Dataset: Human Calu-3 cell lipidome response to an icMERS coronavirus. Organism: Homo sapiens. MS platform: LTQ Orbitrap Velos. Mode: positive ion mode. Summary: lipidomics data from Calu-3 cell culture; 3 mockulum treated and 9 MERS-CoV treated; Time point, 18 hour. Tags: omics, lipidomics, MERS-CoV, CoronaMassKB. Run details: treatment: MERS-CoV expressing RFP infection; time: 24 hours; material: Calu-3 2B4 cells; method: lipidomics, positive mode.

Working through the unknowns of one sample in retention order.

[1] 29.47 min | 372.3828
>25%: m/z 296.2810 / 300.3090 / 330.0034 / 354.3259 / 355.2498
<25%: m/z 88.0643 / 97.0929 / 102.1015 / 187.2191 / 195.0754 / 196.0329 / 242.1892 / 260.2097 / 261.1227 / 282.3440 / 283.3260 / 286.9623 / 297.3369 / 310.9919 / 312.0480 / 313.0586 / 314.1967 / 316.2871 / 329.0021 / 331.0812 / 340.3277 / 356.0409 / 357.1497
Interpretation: The ion is C23H50NO2+. A better scan would help confirm this.

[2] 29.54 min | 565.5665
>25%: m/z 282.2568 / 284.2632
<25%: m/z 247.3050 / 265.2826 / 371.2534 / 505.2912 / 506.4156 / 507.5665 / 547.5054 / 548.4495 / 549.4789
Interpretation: Ion formula probably C36H73N2O2+. A better scan would help confirm this.

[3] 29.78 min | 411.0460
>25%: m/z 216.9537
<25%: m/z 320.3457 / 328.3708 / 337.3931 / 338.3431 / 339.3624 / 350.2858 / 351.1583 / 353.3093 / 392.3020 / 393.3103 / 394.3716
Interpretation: Tentative formulas, best first: C18H16ClO9+ 0.10. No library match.

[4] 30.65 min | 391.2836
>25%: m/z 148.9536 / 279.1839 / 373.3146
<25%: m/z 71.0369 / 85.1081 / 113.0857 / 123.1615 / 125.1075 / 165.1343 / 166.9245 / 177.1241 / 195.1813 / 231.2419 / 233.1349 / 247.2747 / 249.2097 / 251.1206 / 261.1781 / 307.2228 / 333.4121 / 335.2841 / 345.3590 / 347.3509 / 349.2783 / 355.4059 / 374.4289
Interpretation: Ion formula probably C24H39O4+. A better scan would help confirm this. Some main peaks are unassigned, so the spectrum may be mixed.

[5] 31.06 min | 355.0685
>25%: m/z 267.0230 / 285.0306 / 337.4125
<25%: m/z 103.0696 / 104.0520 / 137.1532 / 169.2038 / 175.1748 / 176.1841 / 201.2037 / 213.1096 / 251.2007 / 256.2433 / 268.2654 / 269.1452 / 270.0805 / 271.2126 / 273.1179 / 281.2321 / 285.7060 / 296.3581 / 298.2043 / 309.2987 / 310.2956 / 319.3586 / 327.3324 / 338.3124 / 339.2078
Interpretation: Reads as siloxane background ion. A better scan would help confirm this.

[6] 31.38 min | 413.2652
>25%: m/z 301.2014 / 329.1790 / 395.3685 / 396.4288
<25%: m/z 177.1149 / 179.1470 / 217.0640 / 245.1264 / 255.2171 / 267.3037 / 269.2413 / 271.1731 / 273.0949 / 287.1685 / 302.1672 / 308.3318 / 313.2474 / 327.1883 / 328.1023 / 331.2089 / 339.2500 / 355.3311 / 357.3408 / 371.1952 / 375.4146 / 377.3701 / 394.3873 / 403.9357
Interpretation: Ion formula probably C24H38NaO4+. A better scan would help confirm this.

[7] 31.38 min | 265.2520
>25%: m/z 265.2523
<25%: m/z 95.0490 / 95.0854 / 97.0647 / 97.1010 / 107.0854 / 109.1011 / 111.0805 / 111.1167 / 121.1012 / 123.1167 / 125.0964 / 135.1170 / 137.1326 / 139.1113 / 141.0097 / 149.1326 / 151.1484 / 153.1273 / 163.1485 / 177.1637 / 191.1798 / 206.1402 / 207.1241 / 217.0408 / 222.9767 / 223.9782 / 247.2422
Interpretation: The ion is C18H33O+.
Annotated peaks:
265.2523: C18H33O+ (precursor)
247.2422: C18H31+ loss of H2O
191.1798: C14H23+ loss of C4H10O
177.1637: C13H21+ loss of C5H12O
163.1485: C12H19+ loss of C6H14O
153.1273: C10H17O+ loss of C8H16
151.1484: C11H19+ loss of C7H14O
149.1326: C11H17+ loss of C7H16O
139.1113: C9H15O+ loss of C9H18
137.1326: C10H17+ loss of C8H16O
135.1170: C10H15+ loss of C8H18O
125.0964: C8H13O+ loss of C10H20
123.1167: C9H15+ loss of C9H18O
121.1012: C9H13+ loss of C9H20O
111.1167: C8H15+ loss of C10H18O
111.0805: C7H11O+ loss of C11H22
109.1011: C8H13+ loss of C10H20O
107.0854: C8H11+ loss of C10H22O
97.1010: C7H13+ loss of C11H20O
97.0647: C6H9O+ loss of C12H24
95.0854: C7H11+ loss of C11H22O
95.0490: C6H7O+ loss of C12H26

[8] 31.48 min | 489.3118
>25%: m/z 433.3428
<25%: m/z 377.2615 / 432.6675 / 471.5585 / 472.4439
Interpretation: The ion is C29H46O4P+. A better scan would help confirm this. Some main peaks are unassigned, so the spectrum may be mixed.

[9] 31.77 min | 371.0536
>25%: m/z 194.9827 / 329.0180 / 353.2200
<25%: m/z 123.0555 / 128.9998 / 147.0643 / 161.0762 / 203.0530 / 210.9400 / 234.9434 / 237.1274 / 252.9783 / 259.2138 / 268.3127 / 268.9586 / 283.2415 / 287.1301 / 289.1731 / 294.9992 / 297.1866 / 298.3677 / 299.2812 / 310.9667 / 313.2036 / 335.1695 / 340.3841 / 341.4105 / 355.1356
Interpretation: Reads as metal adduct ion. A better scan would help confirm this.

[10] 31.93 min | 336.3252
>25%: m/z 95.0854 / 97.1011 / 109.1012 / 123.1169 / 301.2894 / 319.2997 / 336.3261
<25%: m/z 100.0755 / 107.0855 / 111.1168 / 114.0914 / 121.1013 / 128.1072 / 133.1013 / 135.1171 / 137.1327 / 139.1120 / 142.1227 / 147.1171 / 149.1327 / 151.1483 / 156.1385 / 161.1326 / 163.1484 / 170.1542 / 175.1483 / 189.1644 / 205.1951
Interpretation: A weak lead: FA 22:2 amide, C22H41NO, [M+H]+.
Annotated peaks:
336.3261: C22H42NO+ (precursor)
319.2997: C22H39O+ loss of NH3
301.2894: C22H37+ loss of H2O + NH3
205.1951: C15H25+ loss of C7H17NO
175.1483: C13H19+ loss of C9H23NO
170.1542: C10H20NO+ loss of C12H22
163.1484: C12H19+ loss of C10H23NO
161.1326: C12H17+ loss of C10H25NO
156.1385: C9H18NO+ loss of C13H24
151.1483: C11H19+ loss of C11H23NO
149.1327: C11H17+ loss of C11H25NO
147.1171: C11H15+ loss of C11H27NO
142.1227: C8H16NO+ loss of C14H26
139.1120: C9H15O+ loss of C13H27N
137.1327: C10H17+ loss of C12H25NO
135.1171: C10H15+
133.1013: C10H13+
128.1072: C7H14NO+
123.1169: C9H15+
121.1013: C9H13+
114.0914: C6H12NO+
111.1168: C8H15+
109.1012: C8H13+
107.0855: C8H11+
100.0755: C5H10NO+
97.1011: C7H13+
95.0854: C7H11+

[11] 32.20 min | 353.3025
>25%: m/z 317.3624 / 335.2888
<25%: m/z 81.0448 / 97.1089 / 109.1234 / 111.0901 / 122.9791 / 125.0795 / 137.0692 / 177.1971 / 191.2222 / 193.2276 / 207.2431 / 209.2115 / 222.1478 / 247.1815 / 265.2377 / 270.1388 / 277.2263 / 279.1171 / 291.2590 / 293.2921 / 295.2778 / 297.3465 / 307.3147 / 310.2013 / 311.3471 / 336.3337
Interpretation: Ion formula probably C22H41O3+. A better scan would help confirm this.

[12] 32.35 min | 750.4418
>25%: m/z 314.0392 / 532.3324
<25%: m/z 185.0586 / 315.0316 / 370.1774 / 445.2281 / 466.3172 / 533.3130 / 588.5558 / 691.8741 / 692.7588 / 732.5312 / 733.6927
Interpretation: C44H61N3NaO6+; most likely C44H61N3O6 as [M+Na]+. No structure assigned. A better scan would help confirm this.
Annotated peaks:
533.3130: C34H42N2NaO2+
314.0392: C12H9N3NaO6+
Candidates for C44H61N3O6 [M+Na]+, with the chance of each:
17% CC(C)(C)c1cc(Cn2c(=O)n(Cc3cc(C(C)(C)C)c(O)c(C(C)(C)C)c3)c(=O)n(Cc3cc(C(C)(C)C)c(O)c(C(C)(C)C)c3)c2=O)ccc1O
83% something else

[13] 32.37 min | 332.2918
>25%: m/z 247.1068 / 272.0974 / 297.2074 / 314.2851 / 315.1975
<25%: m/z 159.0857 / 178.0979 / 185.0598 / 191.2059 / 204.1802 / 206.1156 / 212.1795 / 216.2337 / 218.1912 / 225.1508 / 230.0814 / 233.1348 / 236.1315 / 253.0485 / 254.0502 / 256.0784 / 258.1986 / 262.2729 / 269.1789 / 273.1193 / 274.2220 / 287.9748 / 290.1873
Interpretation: Ion formula probably C20H39NNaO+. Another ion of the same compound would help confirm this. Some main peaks are unassigned, so the spectrum may be mixed.

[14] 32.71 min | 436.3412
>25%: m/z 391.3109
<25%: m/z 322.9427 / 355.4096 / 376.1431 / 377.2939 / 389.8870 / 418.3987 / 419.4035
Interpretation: Ion formula probably C26H46NO4+. A better scan would help confirm this.

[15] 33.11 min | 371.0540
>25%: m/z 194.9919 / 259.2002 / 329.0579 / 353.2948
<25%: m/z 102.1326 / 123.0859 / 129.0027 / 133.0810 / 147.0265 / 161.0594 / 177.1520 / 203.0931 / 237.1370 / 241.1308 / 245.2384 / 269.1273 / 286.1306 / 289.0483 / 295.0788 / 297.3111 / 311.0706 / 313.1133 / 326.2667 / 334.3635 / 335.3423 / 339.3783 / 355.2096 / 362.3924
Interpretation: Reads as metal adduct ion. A better scan would help confirm this.

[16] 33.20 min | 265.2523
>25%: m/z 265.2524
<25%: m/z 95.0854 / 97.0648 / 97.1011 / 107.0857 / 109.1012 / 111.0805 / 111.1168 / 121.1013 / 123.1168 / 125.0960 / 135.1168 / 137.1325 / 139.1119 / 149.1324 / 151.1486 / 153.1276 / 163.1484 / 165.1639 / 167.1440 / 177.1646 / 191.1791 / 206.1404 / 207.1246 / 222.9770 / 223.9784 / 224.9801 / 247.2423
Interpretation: The ion is C18H33O+. Likely class: Fatty Acyls.
Annotated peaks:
265.2524: C18H33O+ (precursor)
247.2423: C18H31+ loss of H2O
191.1791: C14H23+ loss of C4H10O
177.1646: C13H21+ loss of C5H12O
165.1639: C12H21+ loss of C6H12O
163.1484: C12H19+ loss of C6H14O
153.1276: C10H17O+ loss of C8H16
151.1486: C11H19+ loss of C7H14O
149.1324: C11H17+ loss of C7H16O
139.1119: C9H15O+ loss of C9H18
137.1325: C10H17+ loss of C8H16O
135.1168: C10H15+ loss of C8H18O
125.0960: C8H13O+ loss of C10H20
123.1168: C9H15+ loss of C9H18O
121.1013: C9H13+ loss of C9H20O
111.1168: C8H15+ loss of C10H18O
111.0805: C7H11O+ loss of C11H22
109.1012: C8H13+ loss of C10H20O
107.0857: C8H11+ loss of C10H22O
97.1011: C7H13+ loss of C11H20O
97.0648: C6H9O+ loss of C12H24
95.0854: C7H11+ loss of C11H22O

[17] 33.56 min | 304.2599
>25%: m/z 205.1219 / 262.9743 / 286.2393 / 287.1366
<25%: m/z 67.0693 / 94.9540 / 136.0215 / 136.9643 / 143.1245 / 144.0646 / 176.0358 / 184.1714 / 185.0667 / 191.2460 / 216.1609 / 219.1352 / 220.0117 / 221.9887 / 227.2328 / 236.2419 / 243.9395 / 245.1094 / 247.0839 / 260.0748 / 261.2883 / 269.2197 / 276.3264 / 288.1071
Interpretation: The ion is C18H35NNaO+. Another ion of the same compound would help confirm this. Some main peaks are unassigned, so the spectrum may be mixed.

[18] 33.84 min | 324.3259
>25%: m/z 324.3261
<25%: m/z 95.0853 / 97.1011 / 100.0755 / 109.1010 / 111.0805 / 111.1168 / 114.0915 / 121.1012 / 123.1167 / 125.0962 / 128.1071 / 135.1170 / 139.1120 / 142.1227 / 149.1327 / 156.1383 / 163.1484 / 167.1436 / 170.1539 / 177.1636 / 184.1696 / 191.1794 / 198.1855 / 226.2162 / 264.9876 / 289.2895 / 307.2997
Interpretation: C21H42NO+; most likely C21H41NO as [M+H]+. No structure assigned. Likely class: Fatty Acyls.
Annotated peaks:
324.3261: C21H42NO+ (precursor)
307.2997: C21H39O+ loss of NH3
289.2895: C21H37+ loss of H2O + NH3
226.2162: C14H28NO+ loss of C7H14
198.1855: C12H24NO+ loss of C9H18
184.1696: C11H22NO+ loss of C10H20
177.1636: C13H21+ loss of C8H21NO
170.1539: C10H20NO+ loss of C11H22
167.1436: C11H19O+ loss of C10H23N
163.1484: C12H19+ loss of C9H23NO
156.1383: C9H18NO+ loss of C12H24
149.1327: C11H17+ loss of C10H25NO
142.1227: C8H16NO+ loss of C13H26
139.1120: C9H15O+ loss of C12H27N
135.1170: C10H15+ loss of C11H27NO
128.1071: C7H14NO+ loss of C14H28
125.0962: C8H13O+ loss of C13H29N
123.1167: C9H15+
121.1012: C9H13+
114.0915: C6H12NO+
111.1168: C8H15+
111.0805: C7H11O+
109.1010: C8H13+
100.0755: C5H10NO+
97.1011: C7H13+
95.0853: C7H11+

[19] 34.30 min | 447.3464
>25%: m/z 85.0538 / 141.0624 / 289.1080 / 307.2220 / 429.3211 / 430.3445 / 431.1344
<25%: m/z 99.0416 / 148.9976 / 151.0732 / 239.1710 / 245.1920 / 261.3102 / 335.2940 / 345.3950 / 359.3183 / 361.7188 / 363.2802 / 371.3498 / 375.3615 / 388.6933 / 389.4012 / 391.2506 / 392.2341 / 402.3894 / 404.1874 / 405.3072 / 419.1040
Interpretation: Ion formula probably C28H47O4+. A better scan would help confirm this. Some main peaks are unassigned, so the spectrum may be mixed.
